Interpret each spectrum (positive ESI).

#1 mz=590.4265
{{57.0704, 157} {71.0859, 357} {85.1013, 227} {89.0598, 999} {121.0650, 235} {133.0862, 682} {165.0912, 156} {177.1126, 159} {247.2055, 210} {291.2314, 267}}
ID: Tentatively CCCCCCCCCc1ccc(OCCOCCOCCOCCOCCOCCOCCOCCO)cc1 or a related isomer (C31H56O9, [M+NH4]+). Confidence 0.53. RT 326 s.
Possible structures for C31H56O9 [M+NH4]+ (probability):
  CCCCCCCCCc1ccc(OCCOCCOCCOCCOCCOCCOCCOCCO)cc1 (42%)
  CCCCCCC(C)(C)c1ccc(OCCOCCOCCOCCOCCOCCOCCOCCO)cc1 (7%)
  CCC(C)CCC(CC)c1ccc(OCCOCCOCCOCCOCCOCCOCCOCCO)cc1 (3%)
  something else (48%)
Fragment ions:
  57.0704 = C4H9+
  71.0859 = C5H11+
  85.1013 = C6H13+
  121.0650 = C8H9O+
  165.0912 = C10H13O2+
  247.2055 = C17H27O+
  291.2314 = C19H31O2+

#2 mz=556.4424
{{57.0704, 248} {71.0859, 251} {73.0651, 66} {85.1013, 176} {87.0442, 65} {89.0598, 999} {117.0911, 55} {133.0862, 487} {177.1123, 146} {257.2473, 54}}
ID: Likely Octaethylene glycol monododecyl ether, CCCCCCCCCCCCOCCOCCOCCOCCOCCOCCOCCOCCO or a close isomer (C28H58O9, [M+NH4]+). Confidence 0.73. RT 332 s.
Possible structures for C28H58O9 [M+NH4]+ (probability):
  Octaethylene glycol monododecyl ether, CCCCCCCCCCCCOCCOCCOCCOCCOCCOCCOCCOCCO (73%)
  something else (27%)
Fragment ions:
  57.0704 = C4H9+
  71.0859 = C5H11+
  73.0651 = C4H9O+
  85.1013 = C6H13+
  87.0442 = C4H7O2+
  89.0598 = C4H9O2+
  117.0911 = C6H13O2+
  133.0862 = C6H13O3+
  177.1123 = C8H17O4+
  257.2473 = C16H33O2+

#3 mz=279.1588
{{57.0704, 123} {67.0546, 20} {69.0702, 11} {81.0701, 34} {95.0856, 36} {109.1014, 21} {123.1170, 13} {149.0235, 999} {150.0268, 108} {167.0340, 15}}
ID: Tentatively Dibutyl phthalate, CCCCOC(=O)c1ccccc1C(=O)OCCCC or a related isomer (C16H22O4, [M+H]+). Likely class: Benzene and substituted derivatives. Confidence 0.67. RT 325 s.
Possible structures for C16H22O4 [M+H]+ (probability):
  Dibutyl phthalate, CCCCOC(=O)c1ccccc1C(=O)OCCCC (67%)
  Diisobutyl phthalate, CC(C)COC(=O)c1ccccc1C(=O)OCC(C)C (8%)
  something else (25%)
Fragment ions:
  57.0704 = C4H9+
  149.0235 = C8H5O3+

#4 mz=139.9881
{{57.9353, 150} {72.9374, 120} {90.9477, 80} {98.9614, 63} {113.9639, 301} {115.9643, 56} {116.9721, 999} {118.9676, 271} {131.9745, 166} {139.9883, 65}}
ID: Reads as inorganic or metal-containing ion. Confidence 0.80. RT 320 s.

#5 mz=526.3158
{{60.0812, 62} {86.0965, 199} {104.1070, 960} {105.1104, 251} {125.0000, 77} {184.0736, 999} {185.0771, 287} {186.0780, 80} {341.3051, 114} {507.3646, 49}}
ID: Tentatively the lipid PC 16:0;O (C24H48NO9P, [M+H]+). Confidence 0.82. RT 327 s.
Fragment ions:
  60.0812 = C3H10N+
  86.0965 = C5H12N+
  104.1070 = C5H14NO+
  125.0000 = C2H6O4P+
  184.0736 = C5H15NO4P+
  341.3051 = C21H41O3+

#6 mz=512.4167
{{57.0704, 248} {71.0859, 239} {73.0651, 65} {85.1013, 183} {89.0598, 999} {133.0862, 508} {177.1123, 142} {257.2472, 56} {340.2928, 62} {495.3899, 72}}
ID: Tentatively Dodecylheptaglycol, CCCCCCCCCCCCOCCOCCOCCOCCOCCOCCOCCO or a related isomer (C26H54O8, [M+NH4]+). Likely class: Organooxygen compounds. Confidence 0.53. RT 332 s.
Possible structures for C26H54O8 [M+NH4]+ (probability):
  Dodecylheptaglycol, CCCCCCCCCCCCOCCOCCOCCOCCOCCOCCOCCO (53%)
  something else (47%)
Fragment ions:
  57.0704 = C4H9+
  71.0859 = C5H11+
  73.0651 = C4H9O+
  85.1013 = C6H13+
  89.0598 = C4H9O2+
  133.0862 = C6H13O3+
  177.1123 = C8H17O4+
  257.2472 = C16H33O2+
  495.3899 = C26H55O8+ (loss of NH3)

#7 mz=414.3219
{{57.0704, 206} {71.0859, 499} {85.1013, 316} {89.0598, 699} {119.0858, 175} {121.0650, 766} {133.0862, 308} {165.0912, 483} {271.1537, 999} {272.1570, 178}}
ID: Tentatively nonoxynol 4, CCCCCCCCCc1ccc(OCCOCCOCCOCCO)cc1 or a related isomer (C23H40O5, [M+NH4]+). Confidence 0.51. RT 328 s.
Possible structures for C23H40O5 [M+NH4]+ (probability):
  CCCCCCC(C)(C)c1ccc(OCCOCCOCCOCCO)cc1 (30%)
  nonoxynol 4, CCCCCCCCCc1ccc(OCCOCCOCCOCCO)cc1 (19%)
  something else (51%)
Fragment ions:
  57.0704 = C4H9+
  71.0859 = C5H11+
  85.1013 = C6H13+
  119.0858 = C9H11+
  121.0650 = C8H9O+
  165.0912 = C10H13O2+
  271.1537 = C14H23O5+

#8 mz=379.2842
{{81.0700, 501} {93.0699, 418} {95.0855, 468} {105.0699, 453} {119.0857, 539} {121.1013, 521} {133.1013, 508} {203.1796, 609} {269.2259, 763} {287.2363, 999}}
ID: C23H39O4+; most likely C23H38O4 as [M+H]+. No structure assigned. Likely class: Glycerolipids. Confidence 0.99. RT 334 s.
Fragment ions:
  81.0700 = C6H9+
  93.0699 = C7H9+
  95.0855 = C7H11+
  105.0699 = C8H9+
  119.0857 = C9H11+
  121.1013 = C9H13+
  133.1013 = C10H13+
  203.1796 = C15H23+
  269.2259 = C20H29+
  287.2363 = C20H31O+ (loss of C3H8O3)

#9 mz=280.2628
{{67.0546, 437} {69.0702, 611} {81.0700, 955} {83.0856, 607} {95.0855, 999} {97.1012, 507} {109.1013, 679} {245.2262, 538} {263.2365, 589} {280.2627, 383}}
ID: Tentatively the lipid FA 18:2 amide (C18H33NO, [M+H]+). Confidence 0.66. RT 335 s.
Fragment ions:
  67.0546 = C5H7+
  69.0702 = C5H9+
  81.0700 = C6H9+
  83.0856 = C6H11+
  95.0855 = C7H11+
  97.1012 = C7H13+
  109.1013 = C8H13+
  245.2262 = C18H29+ (loss of H2O + NH3)
  263.2365 = C18H31O+ (loss of NH3)
  280.2627 = C18H34NO+ (precursor)

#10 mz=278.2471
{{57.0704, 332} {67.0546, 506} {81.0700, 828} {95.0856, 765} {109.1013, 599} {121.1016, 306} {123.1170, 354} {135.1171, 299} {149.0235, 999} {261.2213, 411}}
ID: Ion formula probably C18H32NO+. Confidence 0.88. RT 330 s.
Fragment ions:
  57.0704 = C4H9+
  67.0546 = C5H7+
  81.0700 = C6H9+
  95.0856 = C7H11+
  109.1013 = C8H13+
  121.1016 = C9H13+
  123.1170 = C9H15+
  135.1171 = C10H15+
  261.2213 = C18H29O+ (loss of NH3)

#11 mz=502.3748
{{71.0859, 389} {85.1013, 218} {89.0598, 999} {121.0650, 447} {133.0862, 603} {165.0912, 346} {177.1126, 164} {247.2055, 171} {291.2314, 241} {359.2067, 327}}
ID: Tentatively CCCCCCCCCc1ccc(OCCOCCOCCOCCOCCOCCO)cc1 or a related isomer (C27H48O7, [M+NH4]+). Confidence 0.51. RT 328 s.
Possible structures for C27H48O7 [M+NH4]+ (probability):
  CCCCCCC(C)(C)c1ccc(OCCOCCOCCOCCOCCOCCO)cc1 (21%)
  CCCCCCCCCc1ccc(OCCOCCOCCOCCOCCOCCO)cc1 (14%)
  something else (65%)
Fragment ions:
  71.0859 = C5H11+
  85.1013 = C6H13+
  121.0650 = C8H9O+
  165.0912 = C10H13O2+
  247.2055 = C17H27O+
  359.2067 = C18H31O7+

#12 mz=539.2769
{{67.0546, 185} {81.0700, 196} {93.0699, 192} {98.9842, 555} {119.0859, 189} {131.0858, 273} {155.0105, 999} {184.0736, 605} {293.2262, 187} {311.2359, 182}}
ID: Tentative formulas, best first: C28H44O8P+ (100% of fragment height). By mass alone: 131.0858 C10H11+, 119.0859 C9H11+, 93.0699 C7H9+, 81.0700 C6H9+, 67.0546 C5H7+. RT 318 s.

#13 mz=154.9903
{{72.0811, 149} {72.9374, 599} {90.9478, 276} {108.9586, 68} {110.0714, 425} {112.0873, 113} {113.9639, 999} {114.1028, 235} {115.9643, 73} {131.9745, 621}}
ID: Likely iron adduct ion: FeC4H7N2O+. Confidence 0.95. RT 332 s.

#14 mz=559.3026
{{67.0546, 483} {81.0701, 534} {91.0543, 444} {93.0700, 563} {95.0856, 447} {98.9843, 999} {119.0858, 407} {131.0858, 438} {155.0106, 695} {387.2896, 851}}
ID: Tentatively the lipid LPG 22:5 (C28H47O9P, [M+H]+). Confidence 0.68. RT 324 s.
Fragment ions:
  67.0546 = C5H7+
  81.0701 = C6H9+
  91.0543 = C7H7+
  93.0700 = C7H9+
  95.0856 = C7H11+
  98.9843 = H4O4P+
  119.0858 = C9H11+
  131.0858 = C10H11+
  155.0106 = C3H8O5P+
  387.2896 = C25H39O3+

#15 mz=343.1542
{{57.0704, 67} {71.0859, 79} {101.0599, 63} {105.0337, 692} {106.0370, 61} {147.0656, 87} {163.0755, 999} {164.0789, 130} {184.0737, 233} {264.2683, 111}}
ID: C20H23O5+; most likely C20H22O5 as [M+H]+. No structure assigned. Likely class: Benzene and substituted derivatives. Confidence 0.74. RT 322 s.
Possible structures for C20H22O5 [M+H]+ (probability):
  Di(propylene glycol) dibenzoate, CC(COCC(C)OC(=O)c1ccccc1)OC(=O)c1ccccc1 (30%)
  3-(3-benzoyloxypropoxy)propyl benzoate, O=C(OCCCOCCCOC(=O)c1ccccc1)c1ccccc1 (19%)
  2-(2-benzoyloxypropoxy)propyl benzoate, CC(COC(=O)c1ccccc1)OCC(C)OC(=O)c1ccccc1 (8%)
  2-(1-benzoyloxypropan-2-yloxy)propyl benzoate, CC(COC(=O)c1ccccc1)OC(C)COC(=O)c1ccccc1 (3%)
  something else (40%)
Fragment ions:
  57.0704 = C4H9+
  71.0859 = C5H11+
  101.0599 = C5H9O2+
  105.0337 = C7H5O+
  147.0656 = C6H11O4+
  163.0755 = C10H11O2+

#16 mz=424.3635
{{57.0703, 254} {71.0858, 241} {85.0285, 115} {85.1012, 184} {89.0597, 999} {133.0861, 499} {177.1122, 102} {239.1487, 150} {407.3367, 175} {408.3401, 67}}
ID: Tentatively Laureth-5, CCCCCCCCCCCCOCCOCCOCCOCCOCCO or a related isomer (C22H46O6, [M+NH4]+). Likely class: Organooxygen compounds. Confidence 0.69. RT 334 s.
Possible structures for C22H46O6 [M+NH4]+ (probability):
  Laureth-5, CCCCCCCCCCCCOCCOCCOCCOCCOCCO (69%)
  CCCCCC(C)CCCCCOCCOCCOCCOCCOCCO (7%)
  CCCCCCCCC(C)CCOCCOCCOCCOCCOCCO (6%)
  CCCCCCC(C)CCCCOCCOCCOCCOCCOCCO (3%)
  something else (15%)
Fragment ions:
  57.0703 = C4H9+
  71.0858 = C5H11+
  85.0285 = C4H5O2+
  85.1012 = C6H13+
  239.1487 = C10H23O6+
  407.3367 = C22H47O6+ (loss of NH3)

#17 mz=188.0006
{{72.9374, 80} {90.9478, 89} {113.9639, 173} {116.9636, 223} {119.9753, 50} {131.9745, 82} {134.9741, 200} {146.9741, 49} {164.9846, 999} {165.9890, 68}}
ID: Reads as inorganic or metal-containing ion. Confidence 0.80. RT 331 s.

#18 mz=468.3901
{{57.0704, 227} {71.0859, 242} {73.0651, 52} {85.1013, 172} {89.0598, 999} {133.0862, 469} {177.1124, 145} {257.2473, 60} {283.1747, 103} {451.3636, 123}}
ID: Tentatively Hexaethylene glycol monododecyl ether, CCCCCCCCCCCCOCCOCCOCCOCCOCCOCCO or a related isomer (C24H50O7, [M+NH4]+). Likely class: Organooxygen compounds. Confidence 0.57. RT 333 s.
Possible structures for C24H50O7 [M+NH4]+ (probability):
  Hexaethylene glycol monododecyl ether, CCCCCCCCCCCCOCCOCCOCCOCCOCCOCCO (57%)
  something else (43%)
Fragment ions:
  57.0704 = C4H9+
  71.0859 = C5H11+
  73.0651 = C4H9O+
  85.1013 = C6H13+
  257.2473 = C16H33O2+
  283.1747 = C12H27O7+
  451.3636 = C24H51O7+ (loss of NH3)

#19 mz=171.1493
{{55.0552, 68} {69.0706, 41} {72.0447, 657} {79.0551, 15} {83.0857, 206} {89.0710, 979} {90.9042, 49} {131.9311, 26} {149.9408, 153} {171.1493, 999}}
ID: C9H19N2O+; most likely C9H18N2O as [M+H]+. No structure assigned. Confidence 0.89. RT 321 s.
Possible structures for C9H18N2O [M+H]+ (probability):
  3-Cyclohexyl-1,1-dimethylurea, CN(C)C(=O)NC1CCCCC1 (14%)
  something else (86%)
Fragment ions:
  55.0552 = C4H7+
  69.0706 = C5H9+
  72.0447 = C3H6NO+ (loss of C6H13N)
  83.0857 = C6H11+ (loss of C3H8N2O)
  89.0710 = C3H9N2O+ (loss of C6H10)
  171.1493 = C9H19N2O+ (precursor)

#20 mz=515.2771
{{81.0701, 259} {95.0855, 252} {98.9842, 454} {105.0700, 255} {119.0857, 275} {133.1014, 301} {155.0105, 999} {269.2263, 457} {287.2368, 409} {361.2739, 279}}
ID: Ion formula probably C26H44O8P+. Confidence 0.82. RT 319 s.
Fragment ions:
  81.0701 = C6H9+
  95.0855 = C7H11+
  98.9842 = H4O4P+
  105.0700 = C8H9+
  119.0857 = C9H11+
  133.1014 = C10H13+
  155.0105 = C3H8O5P+
  269.2263 = C20H29+
  287.2368 = C20H31O+
  361.2739 = C23H37O3+

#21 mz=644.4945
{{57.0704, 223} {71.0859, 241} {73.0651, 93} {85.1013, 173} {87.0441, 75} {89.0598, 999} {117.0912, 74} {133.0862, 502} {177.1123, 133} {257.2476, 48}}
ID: Tentatively CCCCCCCCCCCCOCCOCCOCCOCCOCCOCCOCCOCCOCCOCCO or a related isomer (C32H66O11, [M+NH4]+). Likely class: Organooxygen compounds. Confidence 0.54. RT 331 s.
Possible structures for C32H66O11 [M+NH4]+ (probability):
  CCCCCCCCCCCCOCCOCCOCCOCCOCCOCCOCCOCCOCCOCCO (54%)
  something else (46%)
Fragment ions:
  57.0704 = C4H9+
  71.0859 = C5H11+
  73.0651 = C4H9O+
  85.1013 = C6H13+
  87.0441 = C4H7O2+
  89.0598 = C4H9O2+
  117.0912 = C6H13O2+
  133.0862 = C6H13O3+
  177.1123 = C8H17O4+
  257.2476 = C16H33O2+

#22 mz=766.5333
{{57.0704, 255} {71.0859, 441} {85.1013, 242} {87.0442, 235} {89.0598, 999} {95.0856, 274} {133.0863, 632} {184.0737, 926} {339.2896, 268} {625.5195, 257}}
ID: By mass alone: 95.0856 C7H11+, 89.0598 C4H9O2+, 87.0442 C4H7O2+, 85.1013 C6H13+, 71.0859 C5H11+, 57.0704 C4H9+. Possible markers: 89.0598 (polyethylene glycol unit). RT 325 s.

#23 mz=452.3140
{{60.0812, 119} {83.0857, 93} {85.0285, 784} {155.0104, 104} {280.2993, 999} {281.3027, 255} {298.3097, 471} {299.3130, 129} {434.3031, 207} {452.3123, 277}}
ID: Likely the lipid CAR 17:0 (C24H47NO4, [M+K]+). Another ion of the same compound would help confirm this. Confidence 0.76. RT 320 s.
Fragment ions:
  60.0812 = C3H10N+
  83.0857 = C6H11+
  85.0285 = C4H5O2+
  155.0104 = C5H8KO3+
  280.2993 = C19H38N+
  298.3097 = C19H40NO+
  434.3031 = C24H45KNO3+ (loss of H2O)
  452.3123 = C24H47KNO4+ (precursor)

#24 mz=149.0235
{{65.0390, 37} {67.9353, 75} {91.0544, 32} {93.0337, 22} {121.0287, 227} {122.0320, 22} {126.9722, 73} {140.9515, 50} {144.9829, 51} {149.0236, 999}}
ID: Ion formula C8H5O3+; adduct and structure open. Possibly formed in the source. RT 325 s.

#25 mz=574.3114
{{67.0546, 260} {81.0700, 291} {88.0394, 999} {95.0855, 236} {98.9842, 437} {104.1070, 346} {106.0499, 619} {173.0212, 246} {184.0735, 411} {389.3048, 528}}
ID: Tentatively the lipid LPS 22:4 (C28H48NO9P, [M+H]+). Confidence 0.68. RT 319 s.
Fragment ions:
  67.0546 = C5H7+
  81.0700 = C6H9+
  88.0394 = C3H6NO2+
  95.0855 = C7H11+
  98.9842 = H4O4P+
  104.1070 = C5H14NO+
  106.0499 = C3H8NO3+
  173.0212 = C3H10O6P+
  184.0735 = C5H15NO4P+
  389.3048 = C25H41O3+

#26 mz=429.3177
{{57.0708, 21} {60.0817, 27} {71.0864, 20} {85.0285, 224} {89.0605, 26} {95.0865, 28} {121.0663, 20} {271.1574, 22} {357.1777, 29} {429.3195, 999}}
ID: Tentatively Laureth-5, CCCCCCCCCCCCOCCOCCOCCOCCOCCO or a related isomer (C22H46O6, [M+Na]+). Another ion of the same compound would help confirm this. Confidence 0.61. RT 335 s.
Fragment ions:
  57.0708 = C4H9+
  71.0864 = C5H11+
  85.0285 = C4H5O2+
  95.0865 = C7H11+
  429.3195 = C22H46NaO6+ (precursor)

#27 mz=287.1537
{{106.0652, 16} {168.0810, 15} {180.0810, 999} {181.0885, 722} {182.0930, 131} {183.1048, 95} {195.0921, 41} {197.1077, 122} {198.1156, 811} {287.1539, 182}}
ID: Ion formula probably C20H19N2+. This scan alone may not settle the call. Confidence 0.71. RT 327 s.
Fragment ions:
  180.0810 = C13H10N+
  195.0921 = C13H11N2+ (loss of C7H8)
  197.1077 = C13H13N2+ (loss of C7H6)
  287.1539 = C20H19N2+ (precursor)

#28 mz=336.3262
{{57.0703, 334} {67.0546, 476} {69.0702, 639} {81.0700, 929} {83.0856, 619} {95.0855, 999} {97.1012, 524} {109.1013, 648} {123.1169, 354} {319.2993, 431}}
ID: Tentatively the lipid FA 22:2 amide (C22H41NO, [M+H]+). Confidence 0.61. RT 335 s.
Fragment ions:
  57.0703 = C4H9+
  67.0546 = C5H7+
  69.0702 = C5H9+
  81.0700 = C6H9+
  83.0856 = C6H11+
  95.0855 = C7H11+
  97.1012 = C7H13+
  109.1013 = C8H13+
  123.1169 = C9H15+
  319.2993 = C22H39O+ (loss of NH3)

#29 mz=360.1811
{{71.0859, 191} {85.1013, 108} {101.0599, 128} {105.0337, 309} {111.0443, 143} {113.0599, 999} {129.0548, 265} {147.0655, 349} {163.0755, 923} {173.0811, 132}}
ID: Likely Di(propylene glycol) dibenzoate, CC(COCC(C)OC(=O)c1ccccc1)OC(=O)c1ccccc1 or a close isomer (C20H22O5, [M+NH4]+). Confidence 0.71. RT 322 s.
Possible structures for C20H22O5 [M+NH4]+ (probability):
  Di(propylene glycol) dibenzoate, CC(COCC(C)OC(=O)c1ccccc1)OC(=O)c1ccccc1 (24%)
  2-(2-benzoyloxypropoxy)propyl benzoate, CC(COC(=O)c1ccccc1)OCC(C)OC(=O)c1ccccc1 (13%)
  2-(1-benzoyloxypropan-2-yloxy)propyl benzoate, CC(COC(=O)c1ccccc1)OC(C)COC(=O)c1ccccc1 (4%)
  3-(3-benzoyloxypropoxy)propyl benzoate, O=C(OCCCOCCCOC(=O)c1ccccc1)c1ccccc1 (3%)
  something else (56%)
Fragment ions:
  71.0859 = C5H11+
  85.1013 = C6H13+
  101.0599 = C5H9O2+
  105.0337 = C7H5O+
  111.0443 = C6H7O2+
  113.0599 = C6H9O2+
  129.0548 = C6H9O3+
  147.0655 = C6H11O4+
  163.0755 = C10H11O2+
  173.0811 = C8H13O4+

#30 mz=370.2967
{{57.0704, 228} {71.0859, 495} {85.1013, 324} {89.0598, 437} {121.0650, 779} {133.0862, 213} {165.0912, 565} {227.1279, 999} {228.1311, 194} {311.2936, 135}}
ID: C21H40NO4+; most likely C21H36O4 as [M+NH4]+. No structure assigned. This scan alone may not settle the call. Confidence 0.82. RT 329 s.
Possible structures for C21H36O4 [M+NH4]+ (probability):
  CCCCCCC(C)(C)c1ccc(OCCOCCOCCO)cc1 (30%)
  something else (70%)
Fragment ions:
  57.0704 = C4H9+
  71.0859 = C5H11+
  85.1013 = C6H13+
  121.0650 = C8H9O+
  165.0912 = C10H13O2+
  227.1279 = C12H19O4+
  311.2936 = C20H39O2+ (loss of CHNO2)

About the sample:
Organism: Mus musculus
Acquired on: Q-Exactive
Preparation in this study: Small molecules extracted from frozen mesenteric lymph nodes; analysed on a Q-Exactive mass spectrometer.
Sample metadata: genotype: LDLR knockout; treatment: room air control; time: 8 weeks; medium: high-fat diet; latitude and longitude as deposited: 32.84 N, 117.26 W; material: mesenteric lymph node
Title: Mouse Mesenteric Lymph Node Metabolites
